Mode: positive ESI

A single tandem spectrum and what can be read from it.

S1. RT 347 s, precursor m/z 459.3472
HIGH (> 30 %):
119.086 [C9H11+]; 165.091 [C10H13O2+]
MID (10–30 %):
59.050 [C3H7O+]; 81.070 [C6H9+]; 91.888; 95.086 [C7H11+]; 135.081 [C9H11O+]
LOW (≤ 10 %):
70.016; 73.029 [C3H5O2+]; 107.085 [C8H11+]; 109.101 [C8H13+]; 115.076 [C6H11O2+]; 123.953; 133.102 [C10H13+]; 135.117 [C10H15+]; 151.076 [C9H11O2+]; 166.094; 172.198; 191.107 [C12H15O2+]; 205.122 [C13H17O2+]; 352.692; 451.945
Call: Ion formula probably C29H47O4+.
Structure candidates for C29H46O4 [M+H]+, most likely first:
  CC(=CCCC1(C)CCc2c(C)c(O)c(C)c(C)c2O1)CCC=C(C)CCC(O)C(C)(C)O (in silico): 6%
  CC(=CCCC(C)=CCCC(C)=CCCC(C)(O)CCc1c(C)c(O)c(C)c(C)c1O)CO: 4%
  not listed: 90%
